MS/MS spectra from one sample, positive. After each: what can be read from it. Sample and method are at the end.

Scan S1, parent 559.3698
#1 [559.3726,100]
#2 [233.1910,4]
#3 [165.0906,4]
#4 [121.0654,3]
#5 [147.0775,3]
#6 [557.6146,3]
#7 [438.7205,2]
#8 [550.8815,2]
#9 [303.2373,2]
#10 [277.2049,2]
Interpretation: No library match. No confident formula. Low-mass fragments fit 121.0654 C8H9O+. Elutes at 205 s.

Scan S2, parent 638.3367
#1 [621.3094,100] C33H51O7P2+ (loss of NH3)
#2 [565.2440,18]
#3 [509.1822,17]
#4 [638.3362,15] C33H54NO7P2+ (precursor)
#5 [453.1222,4] C21H27O7P2+
#6 [335.1766,3]
#7 [279.1118,2]
#8 [271.2042,2]
#9 [223.0504,2]
Interpretation: Best ion formula, uncertain: C33H54NO7P2+. Elutes at 291 s.
Ranked candidates for C33H50O7P2 [M+NH4]+: CC(C)(C)c1ccc(OP2OCC3(CO2)COP(=O)(Oc2ccc(C(C)(C)C)cc2C(C)(C)C)OC3)c(C(C)(C)C)c1 39% | none of these 61%

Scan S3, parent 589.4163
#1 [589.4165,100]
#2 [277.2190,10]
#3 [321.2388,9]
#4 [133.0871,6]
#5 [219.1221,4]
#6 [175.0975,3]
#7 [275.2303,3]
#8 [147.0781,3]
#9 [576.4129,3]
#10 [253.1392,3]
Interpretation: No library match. No confident formula. Low-mass fragments fit 133.0871 C6H13O3+. Elutes at 228 s.

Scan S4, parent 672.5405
#1 [672.5405,100] C38H74NO8+ (precursor)
#2 [655.5149,18] C38H71O8+ (loss of NH3)
#3 [529.3777,16] C29H53O8+
#4 [417.3712,4]
#5 [177.1151,3] C11H15NO+•
#6 [403.2298,3]
#7 [543.3806,2]
#8 [291.2297,2]
#9 [670.3835,2]
#10 [335.2469,2] C20H33NO3+•
Interpretation: Best ion formula, uncertain: C38H74NO8+. This scan alone may not settle the call. Elutes at 251 s.

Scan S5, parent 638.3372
#1 [621.3080,100] C33H51O7P2+ (loss of NH3)
#2 [509.1824,24]
#3 [638.3358,20] C33H54NO7P2+ (precursor)
#4 [565.2451,16] C29H43O7P2+ (loss of C4H11N)
#5 [453.1215,5] C21H27O7P2+
#6 [335.1778,4]
#7 [279.1127,3]
#8 [223.0515,3]
#9 [271.2060,3]
Interpretation: Best ion formula, uncertain: C33H54NO7P2+. Elutes at 271 s.
Ranked candidates for C33H50O7P2 [M+NH4]+: CC(C)(C)c1ccc(OP2OCC3(CO2)COP(=O)(Oc2ccc(C(C)(C)C)cc2C(C)(C)C)OC3)c(C(C)(C)C)c1 39% | none of these 61%

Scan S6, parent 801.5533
#1 [219.1744,100] C15H23O+
#2 [801.5508,71] C48H73N4O6+ (precursor)
#3 [784.5216,16]
#4 [203.1428,3]
#5 [728.4617,3]
Interpretation: Tentatively Irganox 3114, CC(C)(C)c1cc(Cn2c(=O)n(Cc3cc(C(C)(C)C)c(O)c(C(C)(C)C)c3)c(=O)n(Cc3cc(C(C)(C)C)c(O)c(C(C)(C)C)c3)c2=O)cc(C(C)(C)C)c1O (C48H69N3O6, [M+NH4]+). Likely class: Benzene and substituted derivatives. Elutes at 334 s.
Ranked candidates for C48H69N3O6 [M+NH4]+: Irganox 3114, CC(C)(C)c1cc(Cn2c(=O)n(Cc3cc(C(C)(C)C)c(O)c(C(C)(C)C)c3)c(=O)n(Cc3cc(C(C)(C)C)c(O)c(C(C)(C)C)c3)c2=O)cc(C(C)(C)C)c1O 65% | none of these 35%

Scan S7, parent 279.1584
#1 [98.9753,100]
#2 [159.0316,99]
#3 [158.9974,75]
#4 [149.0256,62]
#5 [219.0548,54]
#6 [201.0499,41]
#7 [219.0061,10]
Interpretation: Reads as calcium adduct ion (CaC10H27N2O4+). Elutes at 304 s.

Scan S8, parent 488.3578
#1 [488.3606,100] C26H50NO7+ (precursor)
#2 [471.3336,60] C26H47O7+ (loss of NH3)
#3 [359.2087,18] C18H31O7+
#4 [277.2170,9]
#5 [121.0660,4] C8H9O+
#6 [177.1107,4]
#7 [165.0855,4]
#8 [133.0886,3]
#9 [359.1926,3]
#10 [321.2424,3]
Interpretation: Tentatively CC(C)(C)CC(C)(C)c1ccc(OCCOCCOCCOCCOCCOCCO)cc1 or a related isomer (C26H46O7, [M+NH4]+). Likely class: Benzene and substituted derivatives. Elutes at 320 s.
Ranked candidates for C26H46O7 [M+NH4]+: CC(C)(C)CC(C)(C)c1ccc(OCCOCCOCCOCCOCCOCCO)cc1 45% | none of these 55%

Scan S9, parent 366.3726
#1 [366.3723,100] C24H48NO+ (precursor)
#2 [284.2966,39] C18H38NO+ (loss of C6H10)
#3 [279.0914,22]
#4 [88.1133,5] C5H14N+
#5 [201.0465,3]
Interpretation: Tentatively N-cyclohexyloctadecanamide, CCCCCCCCCCCCCCCCCC(=O)NC1CCCCC1 or a related isomer (C24H47NO, [M+H]+). Elutes at 304 s.
Ranked candidates for C24H47NO [M+H]+: N-cyclohexyloctadecanamide, CCCCCCCCCCCCCCCCCC(=O)NC1CCCCC1 51% | amylamine-C19:1, CCCCCCCCC=CCCCCCCCCC(=O)NCCCCC 5% | none of these 44%

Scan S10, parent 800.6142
#1 [800.6158,100] C45H87NO8P+ (precursor)
#2 [184.0731,19] C5H15NO4P+
#3 [757.5054,10]
#4 [659.5221,4]
#5 [756.4857,2]
#6 [740.4774,1]
#7 [740.5003,1]
#8 [798.0448,1]
#9 [164.0066,1]
#10 [658.5272,1]
Interpretation: Best ion formula, uncertain: C45H87NO8P+. Likely class: Glycerophospholipids. Elutes at 427 s.

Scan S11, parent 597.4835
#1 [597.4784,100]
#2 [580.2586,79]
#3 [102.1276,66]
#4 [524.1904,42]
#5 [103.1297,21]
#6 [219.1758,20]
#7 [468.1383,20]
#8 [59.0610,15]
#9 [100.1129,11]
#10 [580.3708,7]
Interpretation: Ion formula C34H65N2O6+; adduct and structure open. This ion alone may not settle the call. Elutes at 229 s.

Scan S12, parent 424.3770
#1 [424.3803,100] C26H50NO3+ (precursor)
#2 [183.1027,92] C10H15O3+
#3 [295.2253,34] C18H31O3+
#4 [121.0658,19] C8H9O+
#5 [165.0885,11]
#6 [407.3580,4]
#7 [239.1513,4]
#8 [57.0718,4]
#9 [113.1319,3]
Interpretation: Best ion formula, uncertain: C26H50NO3+. Elutes at 235 s.

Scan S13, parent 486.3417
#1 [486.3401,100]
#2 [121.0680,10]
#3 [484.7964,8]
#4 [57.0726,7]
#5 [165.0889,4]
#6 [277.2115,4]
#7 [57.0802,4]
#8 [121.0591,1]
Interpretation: Best ion formula, uncertain: C26H48NO7+. This scan alone may not settle the call. Elutes at 241 s.

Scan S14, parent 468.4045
#1 [468.4041,100] C28H54NO4+ (precursor)
#2 [227.1274,74] C12H19O4+
#3 [339.2540,26] C20H35O4+
#4 [121.0650,11] C8H9O+
#5 [165.0916,11] C10H13O2+
#6 [277.2146,4]
#7 [209.1153,3]
#8 [89.0611,3]
#9 [283.1734,2]
#10 [133.0858,2]
Interpretation: Best ion formula, uncertain: C28H54NO4+. Likely class: Benzene and substituted derivatives. Elutes at 240 s.

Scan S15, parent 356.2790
#1 [227.1278,100] C12H19O4+
#2 [356.2826,86] C20H38NO4+ (precursor)
#3 [121.0711,33]
#4 [133.0883,17]
#5 [209.1112,10]
#6 [57.0744,5]
#7 [121.1047,3]
Interpretation: Best ion formula, uncertain: C20H38NO4+. Elutes at 335 s.

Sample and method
Source: Rattus norvegicus
Material: isolated skeletal muscle mitochondria (gastrocnemius)
Method: positive mode
Strain: high capacity runner (HCR)
Treatment: 10 minutes exercise
Title: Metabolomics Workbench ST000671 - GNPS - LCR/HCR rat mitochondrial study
